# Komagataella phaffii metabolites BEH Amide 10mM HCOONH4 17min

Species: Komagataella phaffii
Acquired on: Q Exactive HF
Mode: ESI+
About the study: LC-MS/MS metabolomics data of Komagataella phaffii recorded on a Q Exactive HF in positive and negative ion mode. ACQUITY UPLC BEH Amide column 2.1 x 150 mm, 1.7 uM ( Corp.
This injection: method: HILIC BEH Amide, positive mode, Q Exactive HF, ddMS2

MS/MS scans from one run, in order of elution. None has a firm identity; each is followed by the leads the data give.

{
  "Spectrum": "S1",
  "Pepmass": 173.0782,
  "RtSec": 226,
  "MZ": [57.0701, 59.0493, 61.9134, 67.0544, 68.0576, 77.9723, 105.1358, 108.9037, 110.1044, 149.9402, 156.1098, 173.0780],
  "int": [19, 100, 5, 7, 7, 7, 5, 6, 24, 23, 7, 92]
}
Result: Best ion formula, uncertain: C6H14NaO4+.

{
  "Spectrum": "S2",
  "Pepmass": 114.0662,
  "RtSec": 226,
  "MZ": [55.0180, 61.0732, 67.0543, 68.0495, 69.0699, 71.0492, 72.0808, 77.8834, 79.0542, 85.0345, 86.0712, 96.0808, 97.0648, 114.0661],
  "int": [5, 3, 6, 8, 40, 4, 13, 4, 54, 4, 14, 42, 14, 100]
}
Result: Neutral losses: CO to 86.0712. Ion formula C4H8N3O+; adduct and structure open.

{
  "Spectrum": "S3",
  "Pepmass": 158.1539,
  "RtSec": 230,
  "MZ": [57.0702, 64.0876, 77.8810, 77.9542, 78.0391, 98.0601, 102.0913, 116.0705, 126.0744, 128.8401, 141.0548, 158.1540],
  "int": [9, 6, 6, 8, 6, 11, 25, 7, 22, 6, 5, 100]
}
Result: Neutral losses: C4H8 to 102.0913. Likely formula C9H19NO ([M+H]+, ion C9H20NO+).

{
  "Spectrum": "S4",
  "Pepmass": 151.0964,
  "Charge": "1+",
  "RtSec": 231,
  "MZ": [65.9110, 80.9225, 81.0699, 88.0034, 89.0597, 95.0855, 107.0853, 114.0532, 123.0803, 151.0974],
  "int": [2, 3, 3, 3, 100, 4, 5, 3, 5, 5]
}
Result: [M+H]+ of C6H14O4, probably Triethylene glycol, OCCOCCOCCO.
Possible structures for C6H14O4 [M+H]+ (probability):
- Triethylene glycol, OCCOCCOCCO 0.80
- something else 0.20

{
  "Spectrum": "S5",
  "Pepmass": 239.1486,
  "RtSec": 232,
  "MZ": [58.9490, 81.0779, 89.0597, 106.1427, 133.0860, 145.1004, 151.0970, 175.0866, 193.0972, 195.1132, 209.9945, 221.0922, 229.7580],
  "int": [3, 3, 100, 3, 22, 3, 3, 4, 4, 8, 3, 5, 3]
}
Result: Tentatively pentaethylene glycol, OCCOCCOCCOCCOCCO (C10H22O6, [M+H]+).
Possible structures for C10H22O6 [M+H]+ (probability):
- pentaethylene glycol, OCCOCCOCCOCCOCCO 0.68
- something else 0.32

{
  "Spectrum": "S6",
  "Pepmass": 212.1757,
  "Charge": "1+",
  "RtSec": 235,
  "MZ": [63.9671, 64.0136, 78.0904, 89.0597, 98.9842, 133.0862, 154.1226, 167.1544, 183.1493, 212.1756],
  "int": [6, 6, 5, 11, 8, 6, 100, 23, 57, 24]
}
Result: Neutral losses: CH3NO to 167.1544. Best ion formula, uncertain: C11H22N3O+.

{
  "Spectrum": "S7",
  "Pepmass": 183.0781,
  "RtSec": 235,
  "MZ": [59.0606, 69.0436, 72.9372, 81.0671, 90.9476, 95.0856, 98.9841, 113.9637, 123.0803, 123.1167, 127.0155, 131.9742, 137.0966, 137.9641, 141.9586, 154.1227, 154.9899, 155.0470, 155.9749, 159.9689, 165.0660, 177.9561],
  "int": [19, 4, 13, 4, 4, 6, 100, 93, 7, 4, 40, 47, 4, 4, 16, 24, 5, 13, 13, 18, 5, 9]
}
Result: Neutral losses: C2H4 to 155.0470, C4H8 to 127.0155. Tentatively Triethyl phosphate, CCOP(=O)(OCC)OCC or a related isomer (C6H15O4P, [M+H]+). Much of the strong signal is not assigned to this ion.

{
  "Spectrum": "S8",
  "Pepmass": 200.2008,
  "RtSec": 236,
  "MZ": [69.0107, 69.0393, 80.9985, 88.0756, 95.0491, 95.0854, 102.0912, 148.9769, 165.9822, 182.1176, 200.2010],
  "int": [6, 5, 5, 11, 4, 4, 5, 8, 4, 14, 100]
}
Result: Likely formula C12H25NO ([M+H]+, ion C12H26NO+).

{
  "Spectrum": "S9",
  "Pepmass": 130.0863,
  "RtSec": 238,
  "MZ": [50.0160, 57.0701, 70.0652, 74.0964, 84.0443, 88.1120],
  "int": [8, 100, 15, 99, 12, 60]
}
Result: Neutral losses: C2H6O to 84.0443, C2H4O2 to 70.0652. Likely formula C6H11NO2 ([M+H]+, ion C6H12NO2+).

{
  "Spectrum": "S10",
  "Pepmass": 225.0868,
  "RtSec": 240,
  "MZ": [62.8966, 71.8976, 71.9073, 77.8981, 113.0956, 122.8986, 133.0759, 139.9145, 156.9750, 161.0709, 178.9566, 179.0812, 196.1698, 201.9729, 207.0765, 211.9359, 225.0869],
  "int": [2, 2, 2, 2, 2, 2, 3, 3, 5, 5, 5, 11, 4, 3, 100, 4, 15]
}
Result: Neutral losses: H2O to 207.0765, CH2O2 to 179.0812. Best ion formula, uncertain: C10H13N2O4+. This spectrum alone may not be enough to confirm it.
Possible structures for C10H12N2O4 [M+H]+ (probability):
- 3-[5-(2-carboxyethyl)pyrazin-2-yl]propanoic acid, O=C(O)CCc1cnc(CCC(=O)O)cn1 0.20
- something else 0.80

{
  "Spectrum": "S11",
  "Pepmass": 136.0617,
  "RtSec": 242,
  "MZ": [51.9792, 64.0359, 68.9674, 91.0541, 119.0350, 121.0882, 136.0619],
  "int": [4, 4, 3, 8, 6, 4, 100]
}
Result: Neutral losses: NH3 to 119.0350. Ion formula C5H6N5+; adduct and structure open.

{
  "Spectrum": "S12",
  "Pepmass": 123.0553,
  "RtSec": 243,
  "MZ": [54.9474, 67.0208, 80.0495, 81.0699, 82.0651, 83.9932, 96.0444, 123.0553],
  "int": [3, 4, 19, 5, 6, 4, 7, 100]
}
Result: Neutral losses: HCN to 96.0444, HNCO to 80.0495. Tentatively Nicotinamide, NC(=O)c1cccnc1 (C6H6N2O, [M+H]+). This spectrum alone may not be enough to confirm it.
Possible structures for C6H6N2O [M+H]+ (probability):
- Nicotinamide, NC(=O)c1cccnc1 0.50
- Isonicotinamide, NC(=O)c1ccncc1 0.11
- something else 0.39

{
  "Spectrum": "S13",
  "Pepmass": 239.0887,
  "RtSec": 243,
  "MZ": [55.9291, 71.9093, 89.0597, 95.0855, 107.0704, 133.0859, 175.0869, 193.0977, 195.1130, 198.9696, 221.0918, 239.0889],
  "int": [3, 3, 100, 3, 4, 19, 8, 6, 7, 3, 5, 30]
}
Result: Tentatively Lactone G (AA-DEG), O=C1CCCCC(=O)OCCOCCO1 (C10H16O5, [M+Na]+). This ion alone may not settle the call.

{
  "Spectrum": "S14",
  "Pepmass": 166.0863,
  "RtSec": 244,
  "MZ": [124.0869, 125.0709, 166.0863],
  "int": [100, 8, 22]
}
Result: Best ion formula, uncertain: C9H12NO2+. This spectrum alone may not be enough to confirm it.

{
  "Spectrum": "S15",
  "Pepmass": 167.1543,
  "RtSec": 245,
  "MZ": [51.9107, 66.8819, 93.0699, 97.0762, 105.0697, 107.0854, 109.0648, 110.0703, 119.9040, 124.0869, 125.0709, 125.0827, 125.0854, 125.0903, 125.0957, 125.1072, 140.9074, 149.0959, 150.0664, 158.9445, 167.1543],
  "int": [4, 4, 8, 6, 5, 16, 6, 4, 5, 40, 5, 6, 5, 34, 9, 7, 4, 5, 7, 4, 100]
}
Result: Neutral losses: C3H6 to 125.1072. Small ions: 125.1072 C7H13N2+, 107.0854 C8H11+, 93.0699 C7H9+.

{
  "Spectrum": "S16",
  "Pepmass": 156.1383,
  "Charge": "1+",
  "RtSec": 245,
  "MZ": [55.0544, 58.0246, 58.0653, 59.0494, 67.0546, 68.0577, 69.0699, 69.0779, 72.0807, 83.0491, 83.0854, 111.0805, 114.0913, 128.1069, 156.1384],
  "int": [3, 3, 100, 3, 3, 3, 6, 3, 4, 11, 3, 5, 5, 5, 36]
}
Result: Tentatively Triacetonamine, CC1(C)CC(=O)CC(C)(C)N1 or a related isomer (C9H17NO, [M+H]+). Class: Piperidines.
Possible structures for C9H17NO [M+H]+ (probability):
- Triacetonamine, CC1(C)CC(=O)CC(C)(C)N1 0.42
- something else 0.58

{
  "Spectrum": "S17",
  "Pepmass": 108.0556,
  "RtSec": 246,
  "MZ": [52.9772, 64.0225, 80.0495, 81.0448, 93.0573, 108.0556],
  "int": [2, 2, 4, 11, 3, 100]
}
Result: Neutral losses: HCN to 81.0448. Likely formula C5H5N3 ([M+H]+, ion C5H6N3+).

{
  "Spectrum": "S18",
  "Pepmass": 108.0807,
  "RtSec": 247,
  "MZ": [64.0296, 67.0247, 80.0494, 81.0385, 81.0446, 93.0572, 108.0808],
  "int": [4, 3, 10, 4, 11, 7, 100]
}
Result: Neutral losses: C2H4 to 80.0494. Likely formula C7H9N ([M+H]+, ion C7H10N+).

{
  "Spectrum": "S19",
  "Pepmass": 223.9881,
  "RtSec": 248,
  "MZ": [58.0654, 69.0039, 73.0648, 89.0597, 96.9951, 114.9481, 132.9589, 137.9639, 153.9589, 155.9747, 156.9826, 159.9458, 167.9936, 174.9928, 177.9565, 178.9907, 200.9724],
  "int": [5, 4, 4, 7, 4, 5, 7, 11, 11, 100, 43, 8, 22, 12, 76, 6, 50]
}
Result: Likely inorganic or metal-containing ion.

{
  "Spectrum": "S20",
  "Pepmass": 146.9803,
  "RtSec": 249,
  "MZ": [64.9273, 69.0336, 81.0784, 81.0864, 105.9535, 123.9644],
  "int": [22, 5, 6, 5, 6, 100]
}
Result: Likely magnesium adduct ion: MgC2H4N2O2Cl+.

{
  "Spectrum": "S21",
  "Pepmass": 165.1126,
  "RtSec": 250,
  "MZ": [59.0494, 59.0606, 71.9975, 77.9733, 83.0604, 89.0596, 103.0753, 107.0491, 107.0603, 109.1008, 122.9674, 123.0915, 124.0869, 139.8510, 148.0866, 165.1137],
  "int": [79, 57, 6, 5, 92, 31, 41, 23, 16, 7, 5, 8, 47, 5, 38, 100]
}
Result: The ion at 83.0604 would be the monomer if this is a proton-bound dimer. Neutral losses: NH3 to 148.0866. Small ions: 83.0604 C4H7N2+, 59.0606 C2H7N2+, 59.0494 C3H7O+.

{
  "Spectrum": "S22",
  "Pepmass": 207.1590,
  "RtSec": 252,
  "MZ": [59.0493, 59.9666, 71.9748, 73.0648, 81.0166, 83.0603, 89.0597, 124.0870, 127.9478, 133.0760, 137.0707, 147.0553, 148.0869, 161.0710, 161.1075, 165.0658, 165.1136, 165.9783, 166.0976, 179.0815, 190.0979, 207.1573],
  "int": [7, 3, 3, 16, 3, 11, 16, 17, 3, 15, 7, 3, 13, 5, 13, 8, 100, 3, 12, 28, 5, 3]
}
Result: Likely formula C10H22O4 ([M+H]+, ion C10H23O4+).
